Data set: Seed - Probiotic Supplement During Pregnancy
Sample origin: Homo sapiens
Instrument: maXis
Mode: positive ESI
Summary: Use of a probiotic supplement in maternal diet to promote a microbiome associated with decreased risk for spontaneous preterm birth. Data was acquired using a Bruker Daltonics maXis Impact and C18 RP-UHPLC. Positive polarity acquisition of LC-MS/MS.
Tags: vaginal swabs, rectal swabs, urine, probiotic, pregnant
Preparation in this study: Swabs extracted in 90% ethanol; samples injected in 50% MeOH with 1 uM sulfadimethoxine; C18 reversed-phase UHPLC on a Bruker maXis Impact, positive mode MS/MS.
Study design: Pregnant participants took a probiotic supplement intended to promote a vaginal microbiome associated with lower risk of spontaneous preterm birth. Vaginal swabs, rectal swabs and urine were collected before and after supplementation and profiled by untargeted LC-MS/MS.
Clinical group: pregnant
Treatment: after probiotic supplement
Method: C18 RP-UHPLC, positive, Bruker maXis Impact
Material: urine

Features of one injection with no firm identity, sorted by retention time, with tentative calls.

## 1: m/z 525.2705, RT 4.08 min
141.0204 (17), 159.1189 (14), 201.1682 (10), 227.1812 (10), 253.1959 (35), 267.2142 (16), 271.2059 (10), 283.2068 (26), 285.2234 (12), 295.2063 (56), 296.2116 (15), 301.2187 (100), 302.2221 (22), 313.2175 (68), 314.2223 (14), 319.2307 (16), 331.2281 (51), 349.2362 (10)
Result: Ion C27H41O10+, likely [M+H]+ of C27H40O10; structure open. Estimated probability 0.78.
Chance of each structure for C27H40O10 [M+H]+: 8% CC12CC(=O)C3C(CCC4CC(O)CCC43C)C1CCC2C(=O)COC1OC(C(=O)O)C(O)C(O)C1O; 7% CC12CC(=O)C3C(CCC4CC(OC5OC(C(=O)O)C(O)C(O)C5O)CCC43C)C1CCC2C(=O)CO; 3% CC12CCC(=O)CC1CCC1C2CCC2(C)C1CCC2(O)C(=O)COC1OC(C(=O)O)C(O)C(O)C1O (in silico); 82% none of these
Peak formulas, by exact mass: 331.2281 C21H31O3+; 319.2307 C20H31O3+; 313.2175 C21H29O2+; 301.2187 C20H29O2+; 295.2063 C21H27O+; 285.2234 C20H29O+; 283.2068 C20H27O+; 271.2059 C19H27O+; 267.2142 C20H27+; 253.1959 C19H25+; 227.1812 C17H23+; 159.1189 C12H15+; 141.0204 C6H5O4+

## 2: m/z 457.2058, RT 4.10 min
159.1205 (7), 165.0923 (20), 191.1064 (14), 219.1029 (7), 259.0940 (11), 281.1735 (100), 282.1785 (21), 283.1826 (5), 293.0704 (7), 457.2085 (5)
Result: Reads as metal adduct ion. Estimated probability 0.64.

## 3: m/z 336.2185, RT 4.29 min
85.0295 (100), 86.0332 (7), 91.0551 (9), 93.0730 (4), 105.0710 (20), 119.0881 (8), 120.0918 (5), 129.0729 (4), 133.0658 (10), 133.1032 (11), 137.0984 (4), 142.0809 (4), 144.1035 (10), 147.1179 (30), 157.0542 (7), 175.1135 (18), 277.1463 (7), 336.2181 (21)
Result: A weak lead: CAR 12:4, C19H29NO4, [M+H]+. Estimated probability 0.63.
Peak formulas, by exact mass: 336.2181 precursor; 277.1463 C16H21O4+ loss of C3H9N; 175.1135 C12H15O+; 147.1179 C11H15+; 144.1035 C7H14NO2+; 137.0984 C9H13O+; 133.1032 C10H13+; 133.0658 C9H9O+; 119.0881 C9H11+; 105.0710 C8H9+; 91.0551 C7H7+; 85.0295 C4H5O2+

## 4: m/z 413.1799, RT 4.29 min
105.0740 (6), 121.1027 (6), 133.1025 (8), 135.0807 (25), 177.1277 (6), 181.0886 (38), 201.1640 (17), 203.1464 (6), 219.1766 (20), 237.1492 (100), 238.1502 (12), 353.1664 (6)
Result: Ion C18H30NaO9+, likely [M+Na]+ of C18H30O9; structure open. This ion alone may not settle the call. Estimated probability 0.82.
Peak formulas, by exact mass: 353.1664 C18H25O7+ loss of H5NaO2; 237.1492 C12H22NaO3+; 219.1766 C15H23O+; 203.1464 C14H19O+; 181.0886 C10H13O3+; 133.1025 C10H13+; 121.1027 C9H13+

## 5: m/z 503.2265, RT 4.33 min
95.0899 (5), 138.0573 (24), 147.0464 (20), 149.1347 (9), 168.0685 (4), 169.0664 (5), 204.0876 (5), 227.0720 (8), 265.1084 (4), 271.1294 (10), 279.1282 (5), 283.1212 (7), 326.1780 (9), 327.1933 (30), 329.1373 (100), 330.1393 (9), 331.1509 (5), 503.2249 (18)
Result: Ion C25H36NaO9+, likely [M+Na]+ of C25H36O9; structure open. This scan alone may not settle the call. Estimated probability 0.84.
Chance of each structure for C25H36O9 [M+Na]+: 18% 11-Oxo-androsterone glucuronide, CC12CC(=O)C3C(CCC4CC(OC5OC(C(=O)O)C(O)C(O)C5O)CCC43C)C1CCC2=O; 82% none of these
Peak formulas, by exact mass: 503.2249 precursor; 329.1373 C17H22NaO5+; 327.1933 C19H28NaO3+; 283.1212 C14H19O6+; 279.1282 C15H19O5+; 169.0664 C12H9O+; 149.1347 C11H17+; 147.0464 C9H7O2+

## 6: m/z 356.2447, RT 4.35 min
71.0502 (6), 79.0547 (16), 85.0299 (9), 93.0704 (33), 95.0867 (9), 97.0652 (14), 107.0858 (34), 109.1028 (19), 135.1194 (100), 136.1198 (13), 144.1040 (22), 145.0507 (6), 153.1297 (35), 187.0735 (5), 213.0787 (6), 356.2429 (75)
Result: Ion C19H34NO5+, likely [M+H]+ of C19H33NO5; structure open. Estimated probability 0.71.
Peak formulas, by exact mass: 356.2429 precursor; 213.0787 C10H13O5+; 153.1297 C10H17O+; 145.0507 C6H9O4+; 144.1040 C7H14NO2+; 135.1194 C10H15+; 109.1028 C8H13+; 107.0858 C8H11+; 97.0652 C6H9O+; 95.0867 C7H11+; 93.0704 C7H9+; 85.0299 C4H5O2+; 79.0547 C6H7+; 71.0502 C4H7O+

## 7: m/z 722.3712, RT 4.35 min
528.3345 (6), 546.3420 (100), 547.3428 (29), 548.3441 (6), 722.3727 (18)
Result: Ion C35H57NNaO13+, likely [M+Na]+ of C35H57NO13; structure open. This ion alone may not settle the call. Estimated probability 0.83.
Peak formulas, by exact mass: 722.3727 precursor; 546.3420 C29H49NNaO7+

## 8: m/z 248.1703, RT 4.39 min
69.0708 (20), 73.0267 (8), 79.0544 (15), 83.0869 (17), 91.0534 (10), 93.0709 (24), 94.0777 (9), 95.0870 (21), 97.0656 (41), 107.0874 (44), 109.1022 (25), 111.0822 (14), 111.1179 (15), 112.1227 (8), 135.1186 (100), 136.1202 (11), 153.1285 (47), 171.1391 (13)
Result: Ion formula probably C12H26NO2S+. This ion alone may not settle the call. Estimated probability 0.85.
Peak formulas, by exact mass: 171.1391 C10H19O2+ loss of C2H7NS; 153.1285 C10H17O+ loss of C2H9NOS; 135.1186 C10H15+; 111.1179 C8H15+; 111.0822 C7H11O+; 109.1022 C8H13+; 107.0874 C8H11+; 97.0656 C6H9O+; 95.0870 C7H11+; 93.0709 C7H9+; 83.0869 C6H11+; 79.0544 C6H7+; 69.0708 C5H9+

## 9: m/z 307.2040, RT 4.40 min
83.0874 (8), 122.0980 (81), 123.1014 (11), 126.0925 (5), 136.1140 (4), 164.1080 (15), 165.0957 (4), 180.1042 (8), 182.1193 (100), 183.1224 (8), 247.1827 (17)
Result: Ion formula probably C17H27N2O3+. Estimated probability 0.51.
Peak formulas, by exact mass: 247.1827 C15H23N2O+ loss of C2H4O2; 182.1193 C10H16NO2+; 180.1042 C10H14NO2+; 164.1080 C10H14NO+; 136.1140 C9H14N+; 126.0925 C7H12NO+; 122.0980 C8H12N+; 83.0874 C6H11+

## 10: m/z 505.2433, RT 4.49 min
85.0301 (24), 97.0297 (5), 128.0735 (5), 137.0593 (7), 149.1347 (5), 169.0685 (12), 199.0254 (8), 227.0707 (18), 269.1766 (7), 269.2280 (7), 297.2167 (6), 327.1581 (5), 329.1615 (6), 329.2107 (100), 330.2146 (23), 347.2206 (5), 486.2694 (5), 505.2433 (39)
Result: Ion C25H38NaO9+, likely [M+Na]+ of C25H38O9; structure open. Estimated probability 0.83.
Chance of each structure for C25H38O9 [M+Na]+: 46% 11-beta-hydroxyandrosterone-3-glucuronide, CC12CC(O)C3C(CCC4CC(OC5OC(C(=O)O)C(O)C(O)C5O)CCC43C)C1CCC2=O; 9% CC12CCC3C(CCC4CC(OC5OC(C(=O)O)C(O)C(O)C5O)CC(O)C43C)C1CCC2=O; 45% none of these
Peak formulas, by exact mass: 505.2433 precursor; 347.2206 C19H32NaO4+; 329.2107 C19H30NaO3+; 327.1581 C18H24NaO4+; 199.0254 C8H7O6+; 149.1347 C11H17+; 137.0593 C6H10NaO2+; 97.0297 C5H5O2+; 85.0301 C4H5O2+

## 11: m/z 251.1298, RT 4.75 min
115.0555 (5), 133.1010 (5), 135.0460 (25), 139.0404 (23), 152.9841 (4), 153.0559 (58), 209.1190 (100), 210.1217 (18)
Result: Ion C14H19O4+, likely [M+H]+ of C14H18O4; structure open. Estimated probability 0.79.
Peak formulas, by exact mass: 209.1190 C12H17O3+ loss of C2H2O; 153.0559 C8H9O3+ loss of C6H10O; 139.0404 C7H7O3+; 135.0460 C8H7O2+; 133.1010 C10H13+; 115.0555 C9H7+

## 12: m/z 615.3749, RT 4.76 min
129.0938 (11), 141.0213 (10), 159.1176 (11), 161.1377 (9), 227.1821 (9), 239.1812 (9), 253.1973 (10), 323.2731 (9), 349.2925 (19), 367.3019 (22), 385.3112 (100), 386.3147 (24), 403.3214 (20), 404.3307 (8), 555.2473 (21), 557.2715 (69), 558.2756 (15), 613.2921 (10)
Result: Ion C32H55O11+, likely [M+H]+ of C32H54O11; structure open.

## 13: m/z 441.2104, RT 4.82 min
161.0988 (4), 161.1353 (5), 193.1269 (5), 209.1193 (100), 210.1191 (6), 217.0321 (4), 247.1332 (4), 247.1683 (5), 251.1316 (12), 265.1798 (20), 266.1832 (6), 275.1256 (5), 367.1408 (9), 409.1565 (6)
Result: Ion formula probably C20H34NaO9+. Estimated probability 0.79.
Peak formulas, by exact mass: 367.1408 C16H24NaO8+ loss of C4H10O; 275.1256 C14H20NaO4+; 265.1798 C14H26NaO3+; 251.1316 C14H19O4+; 247.1683 C14H24NaO2+; 247.1332 C13H20NaO3+; 209.1193 C12H17O3+; 161.1353 C12H17+; 161.0988 C11H13O+

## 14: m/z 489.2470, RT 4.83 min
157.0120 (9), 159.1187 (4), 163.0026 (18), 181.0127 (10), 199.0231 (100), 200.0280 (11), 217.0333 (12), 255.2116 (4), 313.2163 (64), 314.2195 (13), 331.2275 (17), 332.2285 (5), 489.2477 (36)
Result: Likely Androsterone glucuronide, CC12CCC3C(CCC4CC(OC5OC(C(=O)O)C(O)C(O)C5O)CCC43C)C1CCC2=O or a close isomer (C25H38O8, [M+Na]+). Likely class: Steroids and steroid derivatives. Estimated probability 0.88.
Chance of each structure for C25H38O8 [M+Na]+: 88% Androsterone glucuronide, CC12CCC3C(CCC4CC(OC5OC(C(=O)O)C(O)C(O)C5O)CCC43C)C1CCC2=O; 5% 5alpha-dihydrotestosterone 17-O-(beta-glucuronate), CC12CCC(=O)CC1CCC1C2CCC2(C)C(OC3OC(C(=O)O)C(O)C(O)C3O)CCC12; 7% none of these
Peak formulas, by exact mass: 489.2477 precursor; 313.2163 C19H30NaO2+; 217.0333 C6H10NaO7+; 199.0231 C6H8NaO6+; 181.0127 C6H6NaO5+; 159.1187 C12H15+; 157.0120 C4H6NaO5+

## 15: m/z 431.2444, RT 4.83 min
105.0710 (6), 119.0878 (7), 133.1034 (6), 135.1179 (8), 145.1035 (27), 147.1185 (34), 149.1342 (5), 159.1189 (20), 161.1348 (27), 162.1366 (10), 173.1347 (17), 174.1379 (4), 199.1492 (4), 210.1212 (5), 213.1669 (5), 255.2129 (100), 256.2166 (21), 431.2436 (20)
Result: Likely Androsterone glucuronide, CC12CCC3C(CCC4CC(OC5OC(C(=O)O)C(O)C(O)C5O)CCC43C)C1CCC2=O or a close isomer (C25H38O8, [M+H-2H2O]+). Likely class: Steroids and steroid derivatives. Estimated probability 0.82.
Chance of each structure for C25H38O8 [M+H-2H2O]+: 82% Androsterone glucuronide, CC12CCC3C(CCC4CC(OC5OC(C(=O)O)C(O)C(O)C5O)CCC43C)C1CCC2=O; 6% 5alpha-dihydrotestosterone 17-O-(beta-glucuronate), CC12CCC(=O)CC1CCC1C2CCC2(C)C(OC3OC(C(=O)O)C(O)C(O)C3O)CCC12; 12% none of these
Peak formulas, by exact mass: 431.2436 precursor; 255.2129 C19H27+; 213.1669 C16H21+; 199.1492 C15H19+; 173.1347 C13H17+; 161.1348 C12H17+; 159.1189 C12H15+; 149.1342 C11H17+; 147.1185 C11H15+; 145.1035 C11H13+; 135.1179 C10H15+; 133.1034 C10H13+; 119.0878 C9H11+; 105.0710 C8H9+
